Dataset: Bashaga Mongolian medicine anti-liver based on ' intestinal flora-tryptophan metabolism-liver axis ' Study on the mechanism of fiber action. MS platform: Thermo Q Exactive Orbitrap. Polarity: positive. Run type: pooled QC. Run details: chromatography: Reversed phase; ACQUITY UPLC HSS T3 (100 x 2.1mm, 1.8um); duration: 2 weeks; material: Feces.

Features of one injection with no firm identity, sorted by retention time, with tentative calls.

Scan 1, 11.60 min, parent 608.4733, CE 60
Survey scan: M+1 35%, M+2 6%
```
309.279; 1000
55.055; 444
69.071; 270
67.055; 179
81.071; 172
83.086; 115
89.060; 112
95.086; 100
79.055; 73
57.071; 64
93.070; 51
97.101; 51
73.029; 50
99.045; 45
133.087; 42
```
Likely formula C32H62O9 ([M+NH4]+, ion C32H66NO9+). Class: Fatty Acyls. Confidence 0.99.
Assigned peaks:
99.045: C5H7O2+
97.101: C7H13+
95.086: C7H11+
93.070: C7H9+
83.086: C6H11+
81.071: C6H9+
79.055: C6H7+
73.029: C3H5O2+
69.071: C5H9+
67.055: C5H7+
57.071: C4H9+
55.055: C4H7+
Ranked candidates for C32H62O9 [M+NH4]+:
0.18 CCCCCCCCC=CCCCCCCCC(=O)OCCOCCOCCOCCOCCOCCOCCO (in silico)
0.82 something else

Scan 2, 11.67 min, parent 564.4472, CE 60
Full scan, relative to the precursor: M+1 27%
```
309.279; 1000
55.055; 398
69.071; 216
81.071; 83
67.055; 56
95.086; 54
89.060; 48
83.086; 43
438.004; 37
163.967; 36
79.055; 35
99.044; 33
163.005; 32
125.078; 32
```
Composition C30H62NO8+; not identified further.

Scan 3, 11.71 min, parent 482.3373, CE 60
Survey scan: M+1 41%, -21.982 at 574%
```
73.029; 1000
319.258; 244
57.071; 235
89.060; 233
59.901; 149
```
Fragments with one fitting formula: 89.060 C4H9O2+, 73.029 C3H5O2+. Often a marker: 89.060 (polyethylene glycol unit); isomers are possible.

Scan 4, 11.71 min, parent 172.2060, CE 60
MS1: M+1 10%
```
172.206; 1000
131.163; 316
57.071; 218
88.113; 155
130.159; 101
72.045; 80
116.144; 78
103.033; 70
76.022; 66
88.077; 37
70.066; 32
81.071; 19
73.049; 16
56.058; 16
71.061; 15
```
Likely formula C11H25N ([M+H]+, ion C11H26N+).

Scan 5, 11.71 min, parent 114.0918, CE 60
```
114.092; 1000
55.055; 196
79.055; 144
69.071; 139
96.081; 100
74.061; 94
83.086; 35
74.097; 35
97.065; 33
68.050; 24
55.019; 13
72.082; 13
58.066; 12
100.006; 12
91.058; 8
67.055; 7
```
[M+H]+ of C6H11NO; best candidate, uncertain: Caprolactam, OC1=NCCCCC1. Confidence 0.70. The spectrum may be mixed.
Assigned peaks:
114.092: C6H12NO+ precursor
97.065: C6H9O+
96.081: C6H10N+
79.055: C6H7+
74.061: C3H8NO+
72.082: C4H10N+
69.071: C5H9+
68.050: C4H6N+
58.066: C3H8N+
55.055: C4H7+
55.019: C3H3O+
Ranked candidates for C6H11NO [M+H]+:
0.70 Caprolactam, OC1=NCCCCC1
0.07 Cyclohexanone oxime, ON=C1CCCCC1
0.23 something else

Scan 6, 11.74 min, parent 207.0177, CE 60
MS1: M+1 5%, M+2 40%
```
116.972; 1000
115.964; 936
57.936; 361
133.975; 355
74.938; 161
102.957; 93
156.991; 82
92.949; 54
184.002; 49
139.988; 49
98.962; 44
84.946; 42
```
Likely inorganic or metal-containing ion. Confidence 0.80.

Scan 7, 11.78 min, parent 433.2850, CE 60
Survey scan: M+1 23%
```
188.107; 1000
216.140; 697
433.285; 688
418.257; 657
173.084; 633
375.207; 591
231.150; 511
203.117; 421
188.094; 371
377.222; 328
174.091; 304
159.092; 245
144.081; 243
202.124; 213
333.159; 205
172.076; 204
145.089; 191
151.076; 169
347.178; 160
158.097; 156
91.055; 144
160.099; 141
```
[M+H]+ of C28H36N2O2, probably CCOc1ccc2c(c1)C(C)=CC(C)(C)N2c1cc(OCC)cc2c1NC(C)(C)C=C2C. Confidence 0.73.
Assigned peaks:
433.285: C28H37N2O2+ precursor
347.178: C22H23N2O2+
231.150: C14H19N2O+
216.140: C14H18NO+
202.124: C13H16NO+
188.107: C12H14NO+
174.091: C11H12NO+
173.084: C11H11NO+•
172.076: C11H10NO+
160.099: C10H12N2+•
159.092: C10H11N2+
158.097: C11H12N+
151.076: C9H11O2+
145.089: C10H11N+•
144.081: C10H10N+
91.055: C7H7+
Ranked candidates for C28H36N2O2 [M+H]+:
0.73 CCOc1ccc2c(c1)C(C)=CC(C)(C)N2c1cc(OCC)cc2c1NC(C)(C)C=C2C
0.27 something else

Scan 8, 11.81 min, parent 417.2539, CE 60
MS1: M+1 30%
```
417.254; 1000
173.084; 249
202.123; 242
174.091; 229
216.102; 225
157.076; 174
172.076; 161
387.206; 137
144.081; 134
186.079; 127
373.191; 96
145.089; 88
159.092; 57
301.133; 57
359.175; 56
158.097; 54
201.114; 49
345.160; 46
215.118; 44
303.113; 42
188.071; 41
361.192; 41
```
No annotation.

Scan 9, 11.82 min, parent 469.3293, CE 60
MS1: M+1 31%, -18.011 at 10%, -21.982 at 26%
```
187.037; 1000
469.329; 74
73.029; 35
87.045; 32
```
Best ion formula, uncertain: C28H46NaO4+. This ion alone may not settle the call. Confidence 0.61.
Assigned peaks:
469.329: C28H46NaO4+ precursor
187.037: C9H8NaO3+

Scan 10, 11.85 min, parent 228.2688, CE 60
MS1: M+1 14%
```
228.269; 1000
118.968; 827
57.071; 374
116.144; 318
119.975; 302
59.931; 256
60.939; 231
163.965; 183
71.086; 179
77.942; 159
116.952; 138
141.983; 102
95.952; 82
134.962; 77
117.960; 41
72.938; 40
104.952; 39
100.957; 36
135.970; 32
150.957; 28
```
Best ion formula, uncertain: C15H34N+. Some main peaks are unassigned, so the spectrum may be mixed.

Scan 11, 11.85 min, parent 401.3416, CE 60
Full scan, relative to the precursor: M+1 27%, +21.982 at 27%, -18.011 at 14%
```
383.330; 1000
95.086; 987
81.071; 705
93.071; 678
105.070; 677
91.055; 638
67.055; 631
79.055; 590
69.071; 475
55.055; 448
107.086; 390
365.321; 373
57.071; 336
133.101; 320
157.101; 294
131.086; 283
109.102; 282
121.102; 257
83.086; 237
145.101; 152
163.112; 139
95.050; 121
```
Composition C27H45O2+; not identified further. Confidence 1.00.
Assigned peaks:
163.112: C11H15O+
157.101: C12H13+
145.101: C11H13+
133.101: C10H13+
131.086: C10H11+
121.102: C9H13+
109.102: C8H13+
107.086: C8H11+
105.070: C8H9+
95.086: C7H11+
95.050: C6H7O+
93.071: C7H9+
91.055: C7H7+
83.086: C6H11+
81.071: C6H9+
79.055: C6H7+
69.071: C5H9+
67.055: C5H7+
57.071: C4H9+
55.055: C4H7+
Ranked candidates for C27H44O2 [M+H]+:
0.20 alfacalcidol, C=C1C(=CC=C2CCCC3(C)C2CCC3C(C)CCCC(C)C)CC(O)CC1O
0.09 Calcidiol, C=C1CCC(O)CC1=CC=C1CCCC2(C)C1CCC2C(C)CCCC(C)(C)O
0.06 C=C1C(=CC=C2CCCC3(C)C2CCC3C(C)CCCC(C)(C)O)CCCC1O
0.06 C=C1CC(O)C(O)CC1=CC=C1CCCC2(C)C1CCC2C(C)CCCC(C)C
0.59 something else

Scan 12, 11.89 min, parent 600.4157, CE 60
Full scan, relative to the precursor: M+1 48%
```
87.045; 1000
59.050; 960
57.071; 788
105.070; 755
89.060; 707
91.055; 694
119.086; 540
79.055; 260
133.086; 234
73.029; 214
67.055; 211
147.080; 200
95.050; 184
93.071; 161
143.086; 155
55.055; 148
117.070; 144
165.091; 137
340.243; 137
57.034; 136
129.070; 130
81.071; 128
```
Fragments with one fitting formula: 129.070 C10H9+, 117.070 C9H9+, 105.070 C8H9+, 95.050 C6H7O+, 93.071 C7H9+, 91.055 C7H7+, 89.060 C4H9O2+, 87.045 C4H7O2+, 81.071 C6H9+, 79.055 C6H7+, 73.029 C3H5O2+, 67.055 C5H7+, 57.034 C3H5O+. Often a marker: 91.055 (benzyl or tropylium), 89.060 (polyethylene glycol unit); isomers are possible.

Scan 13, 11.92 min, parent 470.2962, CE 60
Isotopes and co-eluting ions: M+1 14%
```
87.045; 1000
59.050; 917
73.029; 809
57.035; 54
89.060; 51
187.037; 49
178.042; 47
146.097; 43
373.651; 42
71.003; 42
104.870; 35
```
Best ion formula, uncertain: C21H44NO10+. Confidence 0.57.
Assigned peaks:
89.060: C4H9O2+
87.045: C4H7O2+
73.029: C3H5O2+
59.050: C3H7O+
57.035: C3H5O+

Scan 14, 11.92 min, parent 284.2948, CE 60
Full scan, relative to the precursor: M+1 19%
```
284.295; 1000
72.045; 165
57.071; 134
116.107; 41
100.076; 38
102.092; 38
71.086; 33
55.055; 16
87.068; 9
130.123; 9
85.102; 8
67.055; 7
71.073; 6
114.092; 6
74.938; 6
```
Tentatively N,N-dimethylhexadecanamide, CCCCCCCCCCCCCCCC(=O)N(C)C or a related isomer (C18H37NO, [M+H]+). Class: Fatty Acyls. Confidence 0.63.
Assigned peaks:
284.295: C18H38NO+ precursor
130.123: C7H16NO+
116.107: C6H14NO+
102.092: C5H12NO+
100.076: C5H10NO+
85.102: C6H13+
72.045: C3H6NO+
71.086: C5H11+
67.055: C5H7+
57.071: C4H9+
55.055: C4H7+
Ranked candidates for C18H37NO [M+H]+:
0.63 N,N-dimethylhexadecanamide, CCCCCCCCCCCCCCCC(=O)N(C)C
0.37 something else

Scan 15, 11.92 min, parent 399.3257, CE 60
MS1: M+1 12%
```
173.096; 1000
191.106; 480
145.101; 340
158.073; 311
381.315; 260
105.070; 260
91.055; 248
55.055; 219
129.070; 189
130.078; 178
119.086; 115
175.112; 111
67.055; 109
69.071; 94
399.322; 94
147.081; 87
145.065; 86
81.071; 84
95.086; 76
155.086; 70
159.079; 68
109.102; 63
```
Tentatively CC(C)CCCC(C)C1CCC2C3=C(CCC21C)C1(C)CCC(O)CC1=CC3=O or a related isomer (C27H42O2, [M+H]+). Class: Steroids and steroid derivatives. Confidence 0.51.
Assigned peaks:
175.112: C12H15O+
173.096: C12H13O+
158.073: C11H10O+•
155.086: C12H11+
147.081: C10H11O+
145.101: C11H13+
145.065: C10H9O+
130.078: C10H10+•
129.070: C10H9+
119.086: C9H11+
109.102: C8H13+
105.070: C8H9+
95.086: C7H11+
91.055: C7H7+
81.071: C6H9+
69.071: C5H9+
67.055: C5H7+
55.055: C4H7+
Ranked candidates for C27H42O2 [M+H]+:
0.19 CC(C)CCCC(C)C1CCC2C3=C(CCC21C)C1(C)CCC(O)CC1=CC3=O
0.06 CC1=C(C=CC2=CCCC3(C)C2CCC3C(C)CCCC(C)C)CC(O)CC1=O
0.06 CC(C)CCCC(C)C1CCC2C3C=CC4=CC(=O)CC(O)C4(C)C3CCC12C
0.69 something else

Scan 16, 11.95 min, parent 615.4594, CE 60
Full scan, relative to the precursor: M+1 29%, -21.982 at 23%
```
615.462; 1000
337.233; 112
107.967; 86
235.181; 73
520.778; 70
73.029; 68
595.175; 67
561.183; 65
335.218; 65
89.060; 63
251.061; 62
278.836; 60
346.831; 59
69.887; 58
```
Best ion formula, uncertain: C36H64NaO6+. This scan alone may not settle the call.

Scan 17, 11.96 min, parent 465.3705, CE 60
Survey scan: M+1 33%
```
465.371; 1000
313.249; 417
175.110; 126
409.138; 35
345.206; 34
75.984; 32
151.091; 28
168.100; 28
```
Best ion formula, uncertain: C30H50NaO2+.

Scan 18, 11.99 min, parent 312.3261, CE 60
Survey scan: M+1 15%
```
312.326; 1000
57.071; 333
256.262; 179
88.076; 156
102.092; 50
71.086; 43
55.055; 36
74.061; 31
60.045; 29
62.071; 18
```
Tentatively N-(4-methylpentyl)tetradecanamide, CCCCCCCCCCCCCC(=O)NCCCC(C)C or a related isomer (C20H41NO, [M+H]+). Class: Fatty Acyls. Confidence 0.52.
Assigned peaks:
312.326: C20H42NO+ precursor
102.092: C5H12NO+
88.076: C4H10NO+
74.061: C3H8NO+
71.086: C5H11+
60.045: C2H6NO+
57.071: C4H9+
55.055: C4H7+

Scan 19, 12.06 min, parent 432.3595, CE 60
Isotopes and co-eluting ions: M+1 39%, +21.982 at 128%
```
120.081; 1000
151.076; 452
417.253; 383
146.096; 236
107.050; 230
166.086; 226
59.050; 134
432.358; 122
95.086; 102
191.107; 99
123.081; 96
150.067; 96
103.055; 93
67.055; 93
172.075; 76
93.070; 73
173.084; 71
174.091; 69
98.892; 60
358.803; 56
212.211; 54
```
Fragments with one fitting formula: 123.081 C8H11O+, 120.081 C8H10N+, 107.050 C7H7O+, 103.055 C8H7+, 95.086 C7H11+, 93.070 C7H9+, 67.055 C5H7+. Often a marker: 120.081 (phenylalanine immonium); isomers are possible.

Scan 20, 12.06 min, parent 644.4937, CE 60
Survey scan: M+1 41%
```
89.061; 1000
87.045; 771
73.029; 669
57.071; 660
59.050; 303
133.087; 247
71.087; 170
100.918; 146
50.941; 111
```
Likely formula C32H66O11 ([M+NH4]+, ion C32H70NO11+). Confidence 0.76.
Assigned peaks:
133.087: C6H13O3+
89.061: C4H9O2+
87.045: C4H7O2+
73.029: C3H5O2+
71.087: C5H11+
59.050: C3H7O+
57.071: C4H9+
Ranked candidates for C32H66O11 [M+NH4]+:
0.62 CCCCCCCCCCCCOCCOCCOCCOCCOCCOCCOCCOCCOCCOCCO
0.38 something else

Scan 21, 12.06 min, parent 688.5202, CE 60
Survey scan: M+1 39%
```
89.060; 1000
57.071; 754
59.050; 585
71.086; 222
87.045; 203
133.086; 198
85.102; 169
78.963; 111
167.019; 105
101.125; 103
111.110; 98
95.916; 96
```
Likely formula C34H70O12 ([M+NH4]+, ion C34H74NO12+). Confidence 0.80.
Assigned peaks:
167.019: C4H7O7+
133.086: C6H13O3+
89.060: C4H9O2+
87.045: C4H7O2+
85.102: C6H13+
71.086: C5H11+
59.050: C3H7O+
57.071: C4H9+
Ranked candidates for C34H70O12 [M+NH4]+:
0.44 CCCCCCCCCCCCOCCOCCOCCOCCOCCOCCOCCOCCOCCOCCOCCO
0.56 something else

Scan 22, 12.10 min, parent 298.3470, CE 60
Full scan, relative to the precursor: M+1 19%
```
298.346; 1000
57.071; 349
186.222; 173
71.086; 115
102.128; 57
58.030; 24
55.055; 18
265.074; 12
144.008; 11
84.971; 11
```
Fragments with one fitting formula: 102.128 C6H16N+, 71.086 C5H11+, 58.030 C2H4NO+.
